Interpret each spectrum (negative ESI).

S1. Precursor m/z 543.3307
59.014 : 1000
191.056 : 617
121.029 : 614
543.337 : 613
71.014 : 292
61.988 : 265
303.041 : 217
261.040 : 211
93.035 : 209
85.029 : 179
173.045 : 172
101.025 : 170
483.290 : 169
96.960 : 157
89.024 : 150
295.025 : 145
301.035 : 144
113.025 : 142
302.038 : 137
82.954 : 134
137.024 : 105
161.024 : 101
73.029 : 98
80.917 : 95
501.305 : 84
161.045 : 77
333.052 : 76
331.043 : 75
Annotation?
Low-mass fragments fit 113.025 C5H5O3-, 101.025 C4H5O3-, 93.035 C6H5O-, 89.024 C3H5O3-, 85.029 C4H5O2-, 73.029 C3H5O2-, 71.014 C3H3O2-, 59.014 C2H3O2-. Commonly read as 93.035 (phenolate), 89.024 (lactate), though other structures fit. CE 27.5.

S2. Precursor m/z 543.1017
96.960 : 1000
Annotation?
Likely inorganic or metal-containing ion. CE 27.5.

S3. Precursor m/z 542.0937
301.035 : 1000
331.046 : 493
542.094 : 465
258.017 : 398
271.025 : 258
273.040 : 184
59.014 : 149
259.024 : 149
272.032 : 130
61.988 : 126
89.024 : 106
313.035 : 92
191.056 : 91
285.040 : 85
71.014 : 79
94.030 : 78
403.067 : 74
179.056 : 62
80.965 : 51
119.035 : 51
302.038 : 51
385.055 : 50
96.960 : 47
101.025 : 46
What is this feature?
Low-mass fragments fit 94.030 C5H4NO-, 89.024 C3H5O3-, 71.014 C3H3O2-, 59.014 C2H3O2-. CE 27.5.

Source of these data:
Source given for the study: Coffea arabica
MS platform: Q Exactive
Project: Reference metabolome of Coffea arabica, several tissues, redundant spectra removed
